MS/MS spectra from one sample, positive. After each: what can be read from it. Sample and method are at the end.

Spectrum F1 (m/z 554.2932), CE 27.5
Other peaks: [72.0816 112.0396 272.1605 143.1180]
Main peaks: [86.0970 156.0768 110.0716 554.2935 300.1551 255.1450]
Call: C24H40N7O8+; most likely C24H39N7O8 as [M+H]+. No structure assigned.
Annotated peaks: m/z 72.0816 C4H10N+ | m/z 86.0970 C5H12N+ | m/z 110.0716 C5H8N3+ | m/z 112.0396 C5H6NO2+ | m/z 143.1180 C7H15N2O+ | m/z 156.0768 C6H10N3O2+ | m/z 272.1605 C12H22N3O4+ | m/z 554.2935 precursor

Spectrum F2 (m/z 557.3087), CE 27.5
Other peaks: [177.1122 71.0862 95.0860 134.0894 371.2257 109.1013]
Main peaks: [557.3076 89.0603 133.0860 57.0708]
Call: C30H46NaO8+; most likely C30H46O8 as [M+Na]+. No structure assigned.
Annotated peaks: m/z 57.0708 C4H9+ | m/z 71.0862 C5H11+ | m/z 95.0860 C7H11+ | m/z 109.1013 C8H13+ | m/z 557.3076 precursor
Possible structures for C30H46O8 [M+Na]+ (probability): Neriifolin, COC1C(O)C(C)OC(OC2CCC3(C)C(CCC4C3CCC3(C)C(C5=CC(=O)OC5)CCC43O)C2)C1O 0.22 | Periplocymarin, COC1CC(OC2CCC3(C)C4CCC5(C)C(C6=CC(=O)OC6)CCC5(O)C4CCC3(O)C2)OC(C)C1O 0.12 | CC1OC(C)(OC2CCC3(C)C(CCC4C3CCC3(C)C(C5=CC(=O)OC5)CCC43O)C2)C(O)C(O)C1O 0.06 | COC1CC(O)(OC2CCC3(C)C(CCC4C3CCC3(C)C(C5=CC(=O)OC5)CCC43O)C2)OC(C)C1O 0.04 | none of these 0.56

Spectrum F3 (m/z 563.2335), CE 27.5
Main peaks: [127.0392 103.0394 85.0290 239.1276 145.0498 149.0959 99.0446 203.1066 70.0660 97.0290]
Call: Mass differences fit C12H20O10 to 239.1276. Fragments with one fitting formula: 149.0959 C10H13O+, 145.0498 C6H9O4+, 127.0392 C6H7O3+, 103.0394 C4H7O3+, 99.0446 C5H7O2+, 97.0290 C5H5O2+, 85.0290 C4H5O2+.

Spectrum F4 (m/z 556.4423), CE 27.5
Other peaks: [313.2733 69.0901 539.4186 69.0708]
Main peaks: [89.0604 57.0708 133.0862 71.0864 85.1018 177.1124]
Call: Likely Octaethylene glycol monododecyl ether, CCCCCCCCCCCCOCCOCCOCCOCCOCCOCCOCCOCCO or a close isomer (C28H58O9, [M+NH4]+). Likely class: Organooxygen compounds.
Annotated peaks: m/z 57.0708 C4H9+ | m/z 69.0708 C5H9+ | m/z 71.0864 C5H11+ | m/z 85.1018 C6H13+ | m/z 89.0604 C4H9O2+ | m/z 133.0862 C6H13O3+ | m/z 177.1124 C8H17O4+
Possible structures for C28H58O9 [M+NH4]+ (probability): Octaethylene glycol monododecyl ether, CCCCCCCCCCCCOCCOCCOCCOCCOCCOCCOCCOCCO 0.73 | none of these 0.27

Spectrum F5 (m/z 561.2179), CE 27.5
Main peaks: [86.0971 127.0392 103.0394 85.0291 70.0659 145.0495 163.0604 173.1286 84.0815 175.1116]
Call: Fragments with one fitting formula: 173.1286 C8H17N2O2+, 163.0604 C6H11O5+, 127.0392 C6H7O3+, 103.0394 C4H7O3+, 86.0971 C5H12N+, 85.0291 C4H5O2+, 84.0815 C5H10N+.

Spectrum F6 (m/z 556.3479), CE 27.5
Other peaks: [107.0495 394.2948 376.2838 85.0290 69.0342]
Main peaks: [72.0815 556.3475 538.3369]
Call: Fragments with one fitting formula: 107.0495 C7H7O+, 85.0290 C4H5O2+.

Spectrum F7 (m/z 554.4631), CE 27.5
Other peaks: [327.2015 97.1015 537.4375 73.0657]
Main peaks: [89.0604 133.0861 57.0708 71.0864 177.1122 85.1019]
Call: [M+NH4]+ of C29H60O8; a weak lead is CCCCCCCCCCCCCCCOCCOCCOCCOCCOCCOCCOCCO or something close to it. Likely class: Organooxygen compounds.
Annotated peaks: m/z 57.0708 C4H9+ | m/z 71.0864 C5H11+ | m/z 73.0657 C4H9O+ | m/z 85.1019 C6H13+ | m/z 97.1015 C7H13+ | m/z 327.2015 C14H31O8+ | m/z 537.4375 C29H61O8+ (loss of NH3)
Possible structures for C29H60O8 [M+NH4]+ (probability): CCCCCCCCCCCCCCCOCCOCCOCCOCCOCCOCCOCCO 0.65 | none of these 0.35

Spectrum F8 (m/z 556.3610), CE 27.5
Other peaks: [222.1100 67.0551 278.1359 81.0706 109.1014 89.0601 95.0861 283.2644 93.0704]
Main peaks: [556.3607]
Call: Fragments with one fitting formula: 109.1014 C8H13+, 95.0861 C7H11+, 93.0704 C7H9+, 89.0601 C4H9O2+, 81.0706 C6H9+.

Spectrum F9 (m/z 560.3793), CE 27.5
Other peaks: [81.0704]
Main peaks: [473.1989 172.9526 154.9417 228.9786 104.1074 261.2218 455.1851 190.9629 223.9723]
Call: Fragments with one fitting formula: 104.1074 C5H14NO+, 81.0704 C6H9+.

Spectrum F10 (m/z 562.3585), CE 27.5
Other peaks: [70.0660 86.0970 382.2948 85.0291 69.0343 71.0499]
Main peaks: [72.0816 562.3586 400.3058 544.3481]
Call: C28H52NO10+; most likely C28H51NO10 as [M+H]+. No structure assigned.
Annotated peaks: m/z 69.0343 C4H5O+ | m/z 70.0660 C4H8N+ | m/z 71.0499 C4H7O+ | m/z 72.0816 C4H10N+ | m/z 85.0291 C4H5O2+ | m/z 86.0970 C5H12N+ | m/z 382.2948 C22H40NO4+ | m/z 400.3058 C22H42NO5+ | m/z 544.3481 C28H50NO9+ (loss of H2O) | m/z 562.3586 precursor

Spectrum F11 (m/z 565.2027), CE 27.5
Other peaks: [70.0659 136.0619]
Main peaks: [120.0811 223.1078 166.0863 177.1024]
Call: Fragments with one fitting formula: 136.0619 C5H6N5+, 120.0811 C8H10N+.

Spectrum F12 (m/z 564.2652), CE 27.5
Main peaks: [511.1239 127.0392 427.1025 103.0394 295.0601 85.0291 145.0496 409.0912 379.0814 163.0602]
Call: The ion is C25H42NO13+. Some main peaks are unassigned, so the spectrum may be mixed.

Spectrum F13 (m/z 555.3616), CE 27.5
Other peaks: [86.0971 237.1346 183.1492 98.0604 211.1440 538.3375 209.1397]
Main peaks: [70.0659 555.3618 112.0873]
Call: C25H47N8O6+; most likely C25H46N8O6 as [M+H]+. No structure assigned.
Annotated peaks: m/z 70.0659 C4H8N+ | m/z 86.0971 C5H12N+ | m/z 98.0604 C5H8NO+ | m/z 112.0873 C5H10N3+ | m/z 183.1492 C10H19N2O+ | m/z 211.1440 C11H19N2O2+ | m/z 538.3375 C25H44N7O6+ (loss of NH3) | m/z 555.3618 precursor

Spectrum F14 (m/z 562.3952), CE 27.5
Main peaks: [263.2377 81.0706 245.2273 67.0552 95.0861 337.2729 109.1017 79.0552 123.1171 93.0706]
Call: Fragments with one fitting formula: 123.1171 C9H15+, 109.1017 C8H13+, 95.0861 C7H11+, 93.0706 C7H9+.

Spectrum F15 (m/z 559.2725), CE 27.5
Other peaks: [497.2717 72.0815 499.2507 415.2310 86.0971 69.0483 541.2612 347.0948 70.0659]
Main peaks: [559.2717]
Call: Fragments with one fitting formula: 86.0971 C5H12N+.

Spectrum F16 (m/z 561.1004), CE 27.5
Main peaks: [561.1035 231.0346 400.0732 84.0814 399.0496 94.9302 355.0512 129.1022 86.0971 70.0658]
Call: Fragments with one fitting formula: 129.1022 C6H13N2O+, 86.0971 C5H12N+, 84.0814 C5H10N+.

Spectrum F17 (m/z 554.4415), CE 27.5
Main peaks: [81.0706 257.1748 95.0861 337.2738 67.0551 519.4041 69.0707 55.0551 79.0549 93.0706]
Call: Ion formula probably C32H60NO6+.
Annotated peaks: m/z 55.0551 C4H7+ | m/z 67.0551 C5H7+ | m/z 69.0707 C5H9+ | m/z 79.0549 C6H7+ | m/z 81.0706 C6H9+ | m/z 93.0706 C7H9+ | m/z 95.0861 C7H11+ | m/z 257.1748 C14H25O4+ | m/z 337.2738 C21H37O3+ | m/z 519.4041 C32H55O5+ (loss of H2O + NH3)

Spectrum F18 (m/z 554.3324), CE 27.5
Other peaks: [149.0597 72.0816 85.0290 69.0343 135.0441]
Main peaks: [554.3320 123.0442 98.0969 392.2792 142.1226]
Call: Ion formula probably C29H48NO9+.
Annotated peaks: m/z 69.0343 C4H5O+ | m/z 72.0816 C4H10N+ | m/z 85.0290 C4H5O2+ | m/z 98.0969 C6H12N+ | m/z 123.0442 C7H7O2+ | m/z 135.0441 C8H7O2+ | m/z 142.1226 C8H16NO+ | m/z 149.0597 C9H9O2+ | m/z 392.2792 C23H38NO4+ | m/z 554.3320 precursor

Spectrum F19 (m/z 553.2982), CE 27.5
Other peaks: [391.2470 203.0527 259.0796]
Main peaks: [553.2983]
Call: Ion formula probably C27H46NaO10+.
Annotated peaks: m/z 203.0527 C6H12NaO6+ | m/z 259.0796 C9H16NaO7+ | m/z 391.2470 C21H36NaO5+ | m/z 553.2983 precursor

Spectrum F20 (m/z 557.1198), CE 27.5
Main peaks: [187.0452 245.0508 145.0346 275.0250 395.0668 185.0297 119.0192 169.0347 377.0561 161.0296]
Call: Mass differences fit C6H10O5 to 395.0668, C6H12O6 to 377.0561.

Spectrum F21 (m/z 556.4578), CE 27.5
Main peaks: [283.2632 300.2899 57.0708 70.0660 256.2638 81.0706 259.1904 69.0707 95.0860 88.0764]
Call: Ion formula probably C32H62NO6+.
Annotated peaks: m/z 57.0708 C4H9+ | m/z 69.0707 C5H9+ | m/z 81.0706 C6H9+ | m/z 95.0860 C7H11+ | m/z 256.2638 C16H34NO+ | m/z 259.1904 C14H27O4+ | m/z 283.2632 C18H35O2+ | m/z 300.2899 C18H38NO2+

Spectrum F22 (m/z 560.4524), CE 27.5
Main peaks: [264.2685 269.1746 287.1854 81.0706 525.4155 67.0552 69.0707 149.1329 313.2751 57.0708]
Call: Ion formula probably C31H62NO7+.
Annotated peaks: m/z 57.0708 C4H9+ | m/z 67.0552 C5H7+ | m/z 69.0707 C5H9+ | m/z 81.0706 C6H9+ | m/z 149.1329 C11H17+ | m/z 264.2685 C18H34N+ | m/z 269.1746 C15H25O4+ | m/z 287.1854 C15H27O5+ | m/z 313.2751 C19H37O3+ | m/z 525.4155 C31H57O6+ (loss of H2O + NH3)

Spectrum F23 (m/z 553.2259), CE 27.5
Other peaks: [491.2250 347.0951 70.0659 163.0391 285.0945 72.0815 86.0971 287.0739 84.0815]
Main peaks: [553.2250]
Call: Fragments with one fitting formula: 86.0971 C5H12N+.

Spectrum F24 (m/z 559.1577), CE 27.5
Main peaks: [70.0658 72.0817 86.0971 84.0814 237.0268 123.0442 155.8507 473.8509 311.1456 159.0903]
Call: Fragments with one fitting formula: 123.0442 C7H7O2+, 86.0971 C5H12N+, 84.0814 C5H10N+, 70.0658 C4H8N+.

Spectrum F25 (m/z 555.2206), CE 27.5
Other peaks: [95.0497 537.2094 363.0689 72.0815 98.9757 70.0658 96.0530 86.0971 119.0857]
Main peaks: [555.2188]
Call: Fragments with one fitting formula: 119.0857 C9H11+, 95.0497 C6H7O+, 86.0971 C5H12N+.

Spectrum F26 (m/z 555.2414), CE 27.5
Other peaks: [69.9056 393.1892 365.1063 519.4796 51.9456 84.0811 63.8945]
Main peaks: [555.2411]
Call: Mass differences fit C6H10O5 to 393.1892. Fragments with one fitting formula: 84.0811 C5H10N+.

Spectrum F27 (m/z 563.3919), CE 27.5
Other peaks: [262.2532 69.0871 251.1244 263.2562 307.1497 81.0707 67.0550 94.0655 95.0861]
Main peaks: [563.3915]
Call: Fragments with one fitting formula: 95.0861 C7H11+, 94.0655 C6H8N+.

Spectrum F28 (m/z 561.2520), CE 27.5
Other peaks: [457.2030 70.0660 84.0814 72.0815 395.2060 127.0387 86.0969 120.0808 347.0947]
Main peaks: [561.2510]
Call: Fragments with one fitting formula: 120.0808 C8H10N+, 86.0969 C5H12N+, 84.0814 C5H10N+.

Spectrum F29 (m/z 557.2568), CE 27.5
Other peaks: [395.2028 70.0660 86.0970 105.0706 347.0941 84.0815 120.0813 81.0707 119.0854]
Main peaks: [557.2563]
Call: Fragments with one fitting formula: 120.0813 C8H10N+, 119.0854 C9H11+, 105.0706 C8H9+, 86.0970 C5H12N+.

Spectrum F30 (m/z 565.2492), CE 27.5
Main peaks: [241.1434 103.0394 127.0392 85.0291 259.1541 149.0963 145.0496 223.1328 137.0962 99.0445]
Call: Mass differences fit C12H20O10 to 241.1434. Fragments with one fitting formula: 149.0963 C10H13O+, 145.0496 C6H9O4+, 137.0962 C9H13O+, 127.0392 C6H7O3+, 103.0394 C4H7O3+, 99.0445 C5H7O2+, 85.0291 C4H5O2+.
